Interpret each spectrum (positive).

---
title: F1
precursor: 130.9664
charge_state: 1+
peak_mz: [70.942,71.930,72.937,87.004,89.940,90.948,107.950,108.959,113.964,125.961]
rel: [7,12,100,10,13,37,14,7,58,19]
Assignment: Reads as inorganic or metal-containing ion. RT = 2.2 min

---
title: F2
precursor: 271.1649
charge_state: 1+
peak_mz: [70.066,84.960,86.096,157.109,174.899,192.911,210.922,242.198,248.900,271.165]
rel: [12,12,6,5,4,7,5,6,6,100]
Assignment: Ion formula probably C13H23N2O4+. Another ion of the same compound would help confirm this. RT = 2.1 min

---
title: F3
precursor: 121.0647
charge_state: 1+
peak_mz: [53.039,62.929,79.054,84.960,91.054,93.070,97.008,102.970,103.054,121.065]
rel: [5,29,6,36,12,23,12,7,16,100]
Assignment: Ion formula C8H9O+; adduct and structure open. RT = 2.2 min

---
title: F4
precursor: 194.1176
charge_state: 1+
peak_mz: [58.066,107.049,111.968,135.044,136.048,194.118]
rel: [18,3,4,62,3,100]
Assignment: [M]+ of C11H16NO2; a weak lead is (4-carboxyphenyl)methyl-trimethylazanium, C[N+](C)(C)Cc1ccc(C(=O)O)cc1 or something close to it. RT = 2.2 min.
Ranked candidates for C11H16NO2 [M]+: 48% (4-carboxyphenyl)methyl-trimethylazanium, C[N+](C)(C)Cc1ccc(C(=O)O)cc1; 6% (3-carboxyphenyl)methyl-trimethylazanium, C[N+](C)(C)Cc1cccc(C(=O)O)c1; 46% none of these
Annotated peaks: 58.066: C3H8N+; 107.049: C7H7O+ (loss of C4H9NO); 135.044: C8H7O2+ (loss of C3H9N); 194.118: C11H16NO2+ precursor

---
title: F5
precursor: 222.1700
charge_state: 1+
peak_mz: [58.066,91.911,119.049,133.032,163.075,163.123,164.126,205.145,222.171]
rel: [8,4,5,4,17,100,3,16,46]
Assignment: C11H20N5+; most likely C11H19N5 as [M+H]+. No structure assigned. RT = 2.2 min.
Annotated peaks: 58.066: C3H8N+; 163.123: C10H15N2+ (loss of CH5N3); 205.145: C11H17N4+ (loss of NH3); 222.171: C11H20N5+ precursor

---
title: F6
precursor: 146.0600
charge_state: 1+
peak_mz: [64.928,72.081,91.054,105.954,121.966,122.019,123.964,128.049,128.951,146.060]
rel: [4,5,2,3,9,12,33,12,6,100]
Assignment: Ion formula C9H8NO+; adduct and structure open. RT = 2.3 min

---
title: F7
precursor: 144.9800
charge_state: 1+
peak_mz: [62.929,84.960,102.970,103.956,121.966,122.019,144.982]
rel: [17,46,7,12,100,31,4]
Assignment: Reads as inorganic or metal-containing ion. RT = 2.0 min

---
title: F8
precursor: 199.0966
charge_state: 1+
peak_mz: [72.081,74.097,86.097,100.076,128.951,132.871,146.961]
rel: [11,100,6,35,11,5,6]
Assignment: Ion formula probably C10H15O4+. The call may need more than this one scan. Some main peaks are unassigned, so the spectrum may be mixed. RT = 2.2 min

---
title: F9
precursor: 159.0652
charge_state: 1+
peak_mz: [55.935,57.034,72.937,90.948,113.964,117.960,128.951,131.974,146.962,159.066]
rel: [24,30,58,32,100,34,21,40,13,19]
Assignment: Ion formula probably C7H11O4+. The call may need more than this one scan. Some main peaks are unassigned, so the spectrum may be mixed. RT = 2.2 min

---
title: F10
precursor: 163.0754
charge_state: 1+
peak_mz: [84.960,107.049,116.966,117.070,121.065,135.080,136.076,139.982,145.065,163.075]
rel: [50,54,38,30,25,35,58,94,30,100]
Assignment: Ion formula C10H11O2+; adduct and structure open. RT = 2.2 min

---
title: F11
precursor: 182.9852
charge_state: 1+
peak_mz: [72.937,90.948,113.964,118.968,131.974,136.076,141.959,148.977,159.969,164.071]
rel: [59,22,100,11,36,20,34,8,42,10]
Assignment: Reads as inorganic or metal-containing ion. RT = 2.1 min

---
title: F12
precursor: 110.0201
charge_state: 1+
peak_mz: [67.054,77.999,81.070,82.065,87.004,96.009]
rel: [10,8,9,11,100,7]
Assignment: Likely magnesium adduct ion: MgC2H4N3O+. This scan alone may not settle the call. RT = 2.2 min

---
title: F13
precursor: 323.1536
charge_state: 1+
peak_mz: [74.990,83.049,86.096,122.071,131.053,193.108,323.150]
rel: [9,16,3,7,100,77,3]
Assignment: Formula candidates: C15H23N4O2S+, score 0.79. The first would be C15H22N4O2S as [M+H]+. Assuming C15H23N4O2S+: assigned ions: 193.108 C9H13N4O+, 131.053 C6H11OS+, 122.071 C6H8N3+, 83.049 C5H7O+, 74.990 C2H3OS+. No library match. RT = 2.4 min

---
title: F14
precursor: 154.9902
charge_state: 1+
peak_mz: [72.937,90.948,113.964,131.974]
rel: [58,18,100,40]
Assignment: Reads as inorganic or metal-containing ion. RT = 2.1 min

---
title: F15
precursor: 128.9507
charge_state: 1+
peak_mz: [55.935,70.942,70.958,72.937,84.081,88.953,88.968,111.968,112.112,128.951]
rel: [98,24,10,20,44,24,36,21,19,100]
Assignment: Reads as inorganic or metal-containing ion. RT = 2.2 min

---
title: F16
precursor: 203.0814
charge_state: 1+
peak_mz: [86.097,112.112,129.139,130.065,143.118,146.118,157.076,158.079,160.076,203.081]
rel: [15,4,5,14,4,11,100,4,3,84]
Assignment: C11H11N2O2+; most likely C11H10N2O2 as [M+H]+. No structure assigned. RT = 2.0 min.
Annotated peaks: 130.065: C9H8N+ (loss of C2H3NO2); 157.076: C10H9N2+ (loss of CH2O2); 203.081: C11H11N2O2+ precursor

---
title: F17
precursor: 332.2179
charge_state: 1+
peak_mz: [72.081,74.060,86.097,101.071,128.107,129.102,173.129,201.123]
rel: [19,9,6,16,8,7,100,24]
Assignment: C15H30N3O5+; most likely C15H29N3O5 as [M+H]+. No structure assigned. RT = 2.1 min.
Ranked candidates for C15H29N3O5 [M+H]+: 20% Thr-Val-Leu, CC(C)CC(NC(=O)C(NC(=O)C(N)C(C)O)C(C)C)C(=O)O; 14% Thr-Val-Ile, CCC(C)C(NC(=O)C(NC(=O)C(N)C(C)O)C(C)C)C(=O)O; 66% none of these
Annotated peaks: 72.081: C4H10N+; 74.060: C3H8NO+; 86.097: C5H12N+; 101.071: C4H9N2O+; 128.107: C7H14NO+; 129.102: C6H13N2O+; 173.129: C8H17N2O2+; 201.123: C9H17N2O3+

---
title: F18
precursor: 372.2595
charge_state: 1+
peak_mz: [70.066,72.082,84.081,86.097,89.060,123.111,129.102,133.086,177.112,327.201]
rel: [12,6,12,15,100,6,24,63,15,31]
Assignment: C16H38NO8+; most likely C16H34O8 as [M+NH4]+. No structure assigned. Class: Organooxygen compounds. RT = 2.2 min.
Ranked candidates for C16H34O8 [M+NH4]+: 30% CCOCCOCCOCCOCCOCCOCCOCCO; 5% CCC(O)COCCOCCOCCOCCOCCOCCO; 65% none of these
Annotated peaks: 89.060: C4H9O2+; 133.086: C6H13O3+; 177.112: C8H17O4+; 327.201: C14H31O8+ (loss of C2H7N)

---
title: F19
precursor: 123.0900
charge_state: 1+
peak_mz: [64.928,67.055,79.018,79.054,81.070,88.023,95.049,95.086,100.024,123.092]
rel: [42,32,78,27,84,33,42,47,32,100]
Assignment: Low-mass fragments fit 95.086 C7H11+, 81.070 C6H9+, 79.054 C6H7+. Formula: undetermined. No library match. RT = 2.3 min

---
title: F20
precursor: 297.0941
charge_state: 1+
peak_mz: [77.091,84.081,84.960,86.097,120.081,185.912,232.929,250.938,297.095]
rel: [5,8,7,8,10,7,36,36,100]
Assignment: Reads as inorganic or metal-containing ion. RT = 2.3 min

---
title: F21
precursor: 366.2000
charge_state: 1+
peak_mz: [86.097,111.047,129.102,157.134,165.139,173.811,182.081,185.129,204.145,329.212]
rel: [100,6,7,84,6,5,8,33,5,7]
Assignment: Low-mass fragments fit 165.139 C10H17N2+, 157.134 C8H17N2O+, 129.102 C6H13N2O+, 86.097 C5H12N+. Formula candidates: C16H29N3NaO5+, score 0.08. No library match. RT = 2.2 min

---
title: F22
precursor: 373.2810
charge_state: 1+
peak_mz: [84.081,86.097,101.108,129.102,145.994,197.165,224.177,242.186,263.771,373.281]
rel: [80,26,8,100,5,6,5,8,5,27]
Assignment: [M+H]+ of C18H36N4O4; a weak lead is Leu-Lys-Leu, CC(C)CC(N)C(=O)NC(CCCCN)C(=O)NC(CC(C)C)C(=O)O or something close to it. Class: Polypeptides. RT = 2.0 min.
Annotated peaks: 84.081: C5H10N+; 86.097: C5H12N+; 101.108: C5H13N2+; 129.102: C6H13N2O+; 197.165: C11H21N2O+; 224.177: C12H22N3O+; 242.186: C12H24N3O2+; 373.281: C18H37N4O4+ precursor

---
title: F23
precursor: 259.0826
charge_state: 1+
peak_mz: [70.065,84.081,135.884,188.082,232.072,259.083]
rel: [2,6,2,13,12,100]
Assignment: C12H11N4O3+; most likely C12H10N4O3 as [M+H]+. No structure assigned. RT = 2.4 min.
Ranked candidates for C12H10N4O3 [M+H]+: 11% 8-methoxy-7-methyl-1H-benzo[g]pteridine-2,4-dione, COc1cc2nc3[nH]c(=O)[nH]c(=O)c3nc2cc1C; 5% 10-hydroxy-7,8-dimethylbenzo[g]pteridine-2,4-dione, Cc1cc2nc3c(=O)[nH]c(=O)nc-3n(O)c2cc1C; 4% 7,10-dimethyl-1H-benzo[g]pteridine-2,4,8-trione, Cc1cc2nc3c(=O)[nH]c(=O)[nH]c3n(C)c-2cc1=O; 3% Cc1cc2[nH]c3nc(=O)[nH]c(=O)c-3nc2c(O)c1C (in silico); 77% none of these
Annotated peaks: 188.082: C10H10N3O+ (loss of C2HNO2); 232.072: C11H10N3O3+ (loss of HCN); 259.083: C12H11N4O3+ precursor

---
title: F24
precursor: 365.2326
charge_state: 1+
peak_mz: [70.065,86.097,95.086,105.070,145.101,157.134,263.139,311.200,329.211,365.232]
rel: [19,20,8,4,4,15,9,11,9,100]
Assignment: Neutral losses: 2 H2O to 329.211. Low-mass fragments fit 157.134 C8H17N2O+, 145.101 C11H13+, 105.070 C8H9+, 95.086 C7H11+, 86.097 C5H12N+, 70.065 C4H8N+. Formula: undetermined. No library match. RT = 2.3 min

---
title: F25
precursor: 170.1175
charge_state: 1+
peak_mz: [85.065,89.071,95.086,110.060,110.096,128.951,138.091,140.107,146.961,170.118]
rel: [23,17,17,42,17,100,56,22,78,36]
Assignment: C9H16NO2+; most likely C9H15NO2 as [M+H]+. No structure assigned. RT = 2.2 min

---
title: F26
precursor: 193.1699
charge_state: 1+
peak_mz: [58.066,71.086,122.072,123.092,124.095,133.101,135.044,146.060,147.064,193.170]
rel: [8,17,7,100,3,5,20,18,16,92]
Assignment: Ion formula probably C12H21N2+. RT = 2.4 min.
Annotated peaks: 58.066: C3H8N+; 71.086: C5H11+; 123.092: C7H11N2+ (loss of C5H10); 133.101: C10H13+ (loss of C2H8N2); 193.170: C12H21N2+ precursor

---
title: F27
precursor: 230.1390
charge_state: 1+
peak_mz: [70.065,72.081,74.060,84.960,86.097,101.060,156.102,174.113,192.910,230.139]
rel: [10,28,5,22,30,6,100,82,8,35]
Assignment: Ion formula probably C11H20NO4+. The call may need more than this one scan. RT = 2.1 min.
Annotated peaks: 70.065: C4H8N+; 72.081: C4H10N+; 74.060: C3H8NO+; 86.097: C5H12N+; 101.060: C5H9O2+; 156.102: C8H14NO2+ (loss of C3H6O2); 174.113: C8H16NO3+ (loss of C3H4O); 230.139: C11H20NO4+ precursor

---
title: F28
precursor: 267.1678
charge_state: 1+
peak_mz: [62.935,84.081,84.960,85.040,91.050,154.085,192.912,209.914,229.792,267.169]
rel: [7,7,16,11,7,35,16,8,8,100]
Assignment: Ion formula probably C12H24N2NaO3+. RT = 2.1 min

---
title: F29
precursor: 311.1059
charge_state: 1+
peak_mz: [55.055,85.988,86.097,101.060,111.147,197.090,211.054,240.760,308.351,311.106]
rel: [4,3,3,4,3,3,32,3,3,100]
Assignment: Low-mass fragments fit 101.060 C5H9O2+, 86.097 C5H12N+. Formula candidates: C14H19N2O4S+, score 0.08. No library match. RT = 2.2 min

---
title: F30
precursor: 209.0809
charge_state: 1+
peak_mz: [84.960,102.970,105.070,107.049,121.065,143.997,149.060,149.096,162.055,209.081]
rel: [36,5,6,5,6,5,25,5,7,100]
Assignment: Ion formula probably C11H13O4+. This scan alone may not settle the call. RT = 2.1 min

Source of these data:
Source: Rattus norvegicus
Instrument: Q Exactive
Study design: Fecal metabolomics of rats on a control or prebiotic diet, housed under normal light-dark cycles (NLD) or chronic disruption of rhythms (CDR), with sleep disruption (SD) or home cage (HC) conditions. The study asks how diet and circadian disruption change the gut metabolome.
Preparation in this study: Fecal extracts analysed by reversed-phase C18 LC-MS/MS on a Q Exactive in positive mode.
This injection: setting: chronic disruption of rhythms; treatment: control diet; material: feces
Data set: ONR Primary - Rat - fecal
MassIVE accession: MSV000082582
